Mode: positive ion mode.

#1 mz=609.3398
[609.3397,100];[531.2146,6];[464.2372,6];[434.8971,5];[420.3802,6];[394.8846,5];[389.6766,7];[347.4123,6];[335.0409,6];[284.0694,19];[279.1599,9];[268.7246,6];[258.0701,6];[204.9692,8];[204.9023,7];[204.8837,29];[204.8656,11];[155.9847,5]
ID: The ion is C34H50NaO8+. Another ion of the same compound would help confirm this. RT 108 s.

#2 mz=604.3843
[475.2328,62] = C26H35O8+;[263.1643,38] = C16H23O3+ (*CCOC(=O)CCc1cc(C)c(O)c(C(C)(C)C)c1);[207.1018,100] = C12H15O3+;[204.8849,7];[177.1274,5] = C12H17O+ (*Cc1cc(C)c(O)c(C(C)(C)C)c1)
ID: Likely Cc1cc(CCC(=O)OCCOCCOCCOC(=O)CCc2cc(C)c(O)c(C(C)(C)C)c2)cc(C(C)(C)C)c1O (C34H50O8, [M+NH4]+). Likely class: Benzene and substituted derivatives. RT 113 s.
Possible structures for C34H50O8 [M+NH4]+ (probability): Cc1cc(CCC(=O)OCCOCCOCCOC(=O)CCc2cc(C)c(O)c(C(C)(C)C)c2)cc(C(C)(C)C)c1O (0.80); not listed (0.20)

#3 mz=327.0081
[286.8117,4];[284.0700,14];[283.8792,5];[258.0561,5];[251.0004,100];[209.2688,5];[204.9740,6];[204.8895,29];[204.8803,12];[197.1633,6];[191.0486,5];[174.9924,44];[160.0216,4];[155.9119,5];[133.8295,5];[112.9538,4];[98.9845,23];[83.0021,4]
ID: The ion is C9H19Cl3O4P+. A better scan would help confirm this. RT 130 s.

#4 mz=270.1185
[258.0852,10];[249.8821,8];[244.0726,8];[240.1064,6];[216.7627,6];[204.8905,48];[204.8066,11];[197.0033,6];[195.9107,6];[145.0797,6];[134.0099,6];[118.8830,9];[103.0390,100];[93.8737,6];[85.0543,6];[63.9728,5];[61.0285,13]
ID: By mass alone: 103.0390 C4H7O3+, 61.0285 C2H5O2+. Formula: undetermined. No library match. RT 165 s.

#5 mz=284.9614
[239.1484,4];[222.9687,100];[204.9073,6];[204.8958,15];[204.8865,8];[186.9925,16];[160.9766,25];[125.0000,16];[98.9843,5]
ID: Formula: undetermined. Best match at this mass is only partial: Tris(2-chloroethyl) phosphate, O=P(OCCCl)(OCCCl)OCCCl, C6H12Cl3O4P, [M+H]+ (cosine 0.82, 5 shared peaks). RT 175 s.

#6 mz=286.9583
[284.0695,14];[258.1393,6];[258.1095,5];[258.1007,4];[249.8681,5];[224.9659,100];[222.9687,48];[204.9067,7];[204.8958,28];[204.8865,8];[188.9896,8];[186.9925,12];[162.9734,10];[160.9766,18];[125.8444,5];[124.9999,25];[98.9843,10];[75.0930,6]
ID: Reads as inorganic or metal-containing ion. A better scan would help confirm this. RT 180 s.

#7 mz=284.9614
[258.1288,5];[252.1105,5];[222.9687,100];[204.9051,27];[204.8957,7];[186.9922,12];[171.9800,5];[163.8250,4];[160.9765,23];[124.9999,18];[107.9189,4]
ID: Formula: undetermined. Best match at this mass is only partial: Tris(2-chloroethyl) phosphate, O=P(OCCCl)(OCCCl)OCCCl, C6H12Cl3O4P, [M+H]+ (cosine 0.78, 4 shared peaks). RT 215 s.

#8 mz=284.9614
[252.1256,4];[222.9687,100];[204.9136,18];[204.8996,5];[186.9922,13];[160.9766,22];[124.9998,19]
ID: Tentatively Tris(2-chloroethyl) phosphate, O=P(OCCCl)(OCCCl)OCCCl or a related isomer (C6H12Cl3O4P, [M+H]+). RT 248 s.
Possible structures for C6H12Cl3O4P [M+H]+ (probability): Tris(2-chloroethyl) phosphate, O=P(OCCCl)(OCCCl)OCCCl (0.41); not listed (0.59)

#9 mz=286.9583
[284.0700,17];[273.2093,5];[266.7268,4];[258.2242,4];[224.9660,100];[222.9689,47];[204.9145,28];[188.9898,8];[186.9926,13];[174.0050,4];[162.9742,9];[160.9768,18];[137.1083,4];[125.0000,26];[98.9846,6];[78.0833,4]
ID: Reads as inorganic or metal-containing ion. RT 284 s.

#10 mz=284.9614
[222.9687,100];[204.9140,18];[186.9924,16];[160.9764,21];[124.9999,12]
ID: Tentatively Tris(2-chloroethyl) phosphate, O=P(OCCCl)(OCCCl)OCCCl or a related isomer (C6H12Cl3O4P, [M+H]+). RT 325 s.
Possible structures for C6H12Cl3O4P [M+H]+ (probability): Tris(2-chloroethyl) phosphate, O=P(OCCCl)(OCCCl)OCCCl (0.41); not listed (0.59)

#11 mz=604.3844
[581.2885,5];[537.5103,5];[531.2939,6] = C30H43O8+ (loss of C4H11N);[475.2325,69] = C26H35O8+;[472.4161,6] = C31H54NO2+;[329.3582,5];[284.0693,14];[279.1596,12] = C16H23O4+ (*OCCOC(=O)CCc1cc(C)c(O)c(C(C)(C)C)c1);[263.1643,37] = C16H23O3+ (*CCOC(=O)CCc1cc(C)c(O)c(C(C)(C)C)c1);[258.2026,6];[258.1707,4] = C13H24NO4+;[258.1306,4];[207.1017,100] = C12H15O3+;[204.9317,6];[204.9189,23];[204.9078,8];[204.8968,5];[204.8359,6]
ID: Likely Cc1cc(CCC(=O)OCCOCCOCCOC(=O)CCc2cc(C)c(O)c(C(C)(C)C)c2)cc(C(C)(C)C)c1O (C34H50O8, [M+NH4]+). Likely class: Benzene and substituted derivatives. RT 385 s.
Possible structures for C34H50O8 [M+NH4]+ (probability): Cc1cc(CCC(=O)OCCOCCOCCOC(=O)CCc2cc(C)c(O)c(C(C)(C)C)c2)cc(C(C)(C)C)c1O (0.78); not listed (0.22)

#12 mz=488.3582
[472.3788,4];[418.4441,4];[389.6546,7];[359.2066,100] = C18H31O7+;[353.8251,4];[329.3474,5];[284.0693,13];[279.1593,6];[277.2167,16];[258.2635,5];[258.2383,6];[205.0095,5];[204.9235,24];[204.9142,5];[204.8387,4];[165.0914,9] = C10H13O2+;[149.0235,7] = C8H5O3+
ID: Tentatively CC(C)(C)CC(C)(C)c1ccc(OCCOCCOCCOCCOCCOCCO)cc1 or a related isomer (C26H46O7, [M+NH4]+). RT 411 s.
Possible structures for C26H46O7 [M+NH4]+ (probability): CC(C)(C)CC(C)(C)c1ccc(OCCOCCOCCOCCOCCOCCO)cc1 (0.36); not listed (0.64)

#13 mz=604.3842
[532.2964,6];[476.2362,56];[475.2327,31] = C26H35O8+;[284.0701,10];[279.1595,7] = C16H23O4+;[264.1681,21];[263.1645,30] = C16H23O3+;[208.1051,37];[207.1018,100] = C12H15O3+;[204.9172,21];[177.1278,4] = C12H17O+
ID: Tentatively Cc1cc(CCC(=O)OCCOCCOCCOC(=O)CCc2cc(C)c(O)c(C(C)(C)C)c2)cc(C(C)(C)C)c1O (C34H50O8, [M+NH4]+). Likely class: Benzene and substituted derivatives. RT 429 s.
Possible structures for C34H50O8 [M+NH4]+ (probability): Cc1cc(CCC(=O)OCCOCCOCCOC(=O)CCc2cc(C)c(O)c(C(C)(C)C)c2)cc(C(C)(C)C)c1O (0.68); not listed (0.32)

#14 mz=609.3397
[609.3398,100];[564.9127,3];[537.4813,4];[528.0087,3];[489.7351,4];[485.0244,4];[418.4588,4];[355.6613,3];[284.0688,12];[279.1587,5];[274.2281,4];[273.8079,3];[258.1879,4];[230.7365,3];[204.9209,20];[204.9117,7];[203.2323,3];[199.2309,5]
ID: The ion is C34H50NaO8+. Another ion of the same compound would help confirm this. RT 430 s.

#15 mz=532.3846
[471.3295,4];[403.2325,100] = C20H35O8+;[359.2070,4] = C18H31O7+;[321.2426,25];[315.1813,6];[284.0692,11];[279.1594,10] = C16H23O4+;[277.2162,18] = C18H29O2+;[233.1896,5] = C16H25O+;[209.1172,7] = C12H17O3+;[204.9237,18];[204.9142,5];[149.0236,9] = C8H5O3+
ID: Tentatively CC(C)(C)CC(C)(C)c1ccc(OCCOCCOCCOCCOCCOCCOCCO)cc1 or a related isomer (C28H50O8, [M+NH4]+). RT 440 s.
Possible structures for C28H50O8 [M+NH4]+ (probability): CC(C)(C)CC(C)(C)c1ccc(OCCOCCOCCOCCOCCOCCOCCO)cc1 (0.34); CCCCCC(C)(C)c1ccc(OCCOCCOCCOCCOCCOCCOCCO)cc1 (0.06); not listed (0.60)

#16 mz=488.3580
[359.2066,100] = C18H31O7+;[284.0701,7];[279.1593,4];[277.2161,13];[204.9208,12];[165.0915,6] = C10H13O2+;[149.0235,4] = C8H5O3+
ID: Tentatively CC(C)(C)CC(C)(C)c1ccc(OCCOCCOCCOCCOCCOCCO)cc1 or a related isomer (C26H46O7, [M+NH4]+). RT 443 s.
Possible structures for C26H46O7 [M+NH4]+ (probability): CC(C)(C)CC(C)(C)c1ccc(OCCOCCOCCOCCOCCOCCO)cc1 (0.37); not listed (0.63)

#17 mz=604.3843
[476.2359,48];[475.2320,34] = C26H35O8+;[418.4793,4];[389.6940,4];[284.0691,11];[279.1592,6] = C16H23O4+;[264.1674,19];[263.1645,30] = C16H23O3+;[208.1051,39];[207.1017,100] = C12H15O3+;[204.9190,18];[204.9088,4]
ID: Tentatively Cc1cc(CCC(=O)OCCOCCOCCOC(=O)CCc2cc(C)c(O)c(C(C)(C)C)c2)cc(C(C)(C)C)c1O (C34H50O8, [M+NH4]+). Likely class: Benzene and substituted derivatives. RT 460 s.
Possible structures for C34H50O8 [M+NH4]+ (probability): Cc1cc(CCC(=O)OCCOCCOCCOC(=O)CCc2cc(C)c(O)c(C(C)(C)C)c2)cc(C(C)(C)C)c1O (0.68); not listed (0.32)

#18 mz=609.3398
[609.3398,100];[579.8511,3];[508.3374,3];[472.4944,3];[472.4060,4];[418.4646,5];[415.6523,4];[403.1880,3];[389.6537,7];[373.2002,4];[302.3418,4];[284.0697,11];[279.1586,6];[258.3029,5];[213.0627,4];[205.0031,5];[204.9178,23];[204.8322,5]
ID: The ion is C34H50NaO8+. Another ion of the same compound would help confirm this. RT 463 s.

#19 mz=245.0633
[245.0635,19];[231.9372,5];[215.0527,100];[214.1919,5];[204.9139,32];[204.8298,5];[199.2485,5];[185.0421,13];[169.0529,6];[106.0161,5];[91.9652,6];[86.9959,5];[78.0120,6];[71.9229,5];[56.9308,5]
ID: Losses from the precursor: CH2O to 215.0527, C2H4O2 to 185.0421. Formula: undetermined. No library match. RT 468 s.

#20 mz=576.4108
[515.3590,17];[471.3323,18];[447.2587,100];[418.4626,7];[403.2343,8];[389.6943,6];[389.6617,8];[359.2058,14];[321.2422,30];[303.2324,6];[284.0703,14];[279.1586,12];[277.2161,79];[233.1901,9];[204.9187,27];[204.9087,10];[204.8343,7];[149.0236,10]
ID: Ranked ion formulas (unconfirmed): C30H58NO9+, score 0.39. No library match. RT 469 s.

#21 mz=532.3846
[471.3285,6];[427.3058,5] = C24H43O6+;[403.2325,100] = C20H35O8+;[359.2073,6] = C18H31O7+;[321.2423,30];[315.1800,7] = C16H27O6+;[284.0697,7];[279.1597,8] = C16H23O4+;[277.2162,22] = C18H29O2+;[233.1900,8] = C16H25O+;[209.1175,5] = C12H17O3+;[204.9166,13];[177.1126,4];[149.0230,6] = C8H5O3+
ID: Tentatively CC(C)(C)CC(C)(C)c1ccc(OCCOCCOCCOCCOCCOCCOCCO)cc1 or a related isomer (C28H50O8, [M+NH4]+). Likely class: Benzene and substituted derivatives. RT 474 s.
Possible structures for C28H50O8 [M+NH4]+ (probability): CC(C)(C)CC(C)(C)c1ccc(OCCOCCOCCOCCOCCOCCOCCO)cc1 (0.34); CCCCCC(C)(C)c1ccc(OCCOCCOCCOCCOCCOCCOCCO)cc1 (0.06); not listed (0.60)

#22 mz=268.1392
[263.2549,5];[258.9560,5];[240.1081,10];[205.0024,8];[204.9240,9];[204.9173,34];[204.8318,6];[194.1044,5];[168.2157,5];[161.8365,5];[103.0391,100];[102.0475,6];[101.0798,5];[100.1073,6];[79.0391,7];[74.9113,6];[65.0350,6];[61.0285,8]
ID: Losses from the precursor: C2H4 to 240.1081. By mass alone: 103.0391 C4H7O3+, 79.0391 C2H7O3+, 61.0285 C2H5O2+. Formula: undetermined. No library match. RT 475 s.

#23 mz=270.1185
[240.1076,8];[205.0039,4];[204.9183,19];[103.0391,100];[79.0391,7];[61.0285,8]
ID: By mass alone: 103.0391 C4H7O3+, 79.0391 C2H7O3+, 61.0285 C2H5O2+. Ranked ion formulas (unconfirmed): C9H20NO8+, score 0.16. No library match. RT 480 s.

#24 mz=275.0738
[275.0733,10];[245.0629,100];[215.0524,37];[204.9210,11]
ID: Losses from the precursor: CH2O to 245.0629, C2H4O2 to 215.0524. Ranked ion formulas (unconfirmed): C15H15O3S+, score 0.37. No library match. RT 495 s.

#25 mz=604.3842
[476.2362,59];[475.2331,41] = C26H35O8+;[472.4272,5];[418.4843,5];[284.0694,13];[279.1591,6] = C16H23O4+;[274.2455,4];[264.1680,21];[263.1641,35] = C16H23O3+;[208.1051,38];[207.1017,100] = C12H15O3+;[204.9262,21];[204.9169,5];[204.8409,5]
ID: Tentatively Cc1cc(CCC(=O)OCCOCCOCCOC(=O)CCc2cc(C)c(O)c(C(C)(C)C)c2)cc(C(C)(C)C)c1O (C34H50O8, [M+NH4]+). Likely class: Benzene and substituted derivatives. RT 495 s.
Possible structures for C34H50O8 [M+NH4]+ (probability): Cc1cc(CCC(=O)OCCOCCOCCOC(=O)CCc2cc(C)c(O)c(C(C)(C)C)c2)cc(C(C)(C)C)c1O (0.68); not listed (0.32)

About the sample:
Organism or sample type: Chlorella sorokiniana
Acquired on: LTQ Orbitrap
Preparation in this study: Microalgal cultures extracted with ethyl acetate, methanol, butanol, butanol:dichloromethane (1:1) or acetonitrile; analysed by LC-MS on an LTQ Orbitrap.
Material: culture
Extract: acetonitrile
Study: Thesis - Chapter 3: Extraction Solvent
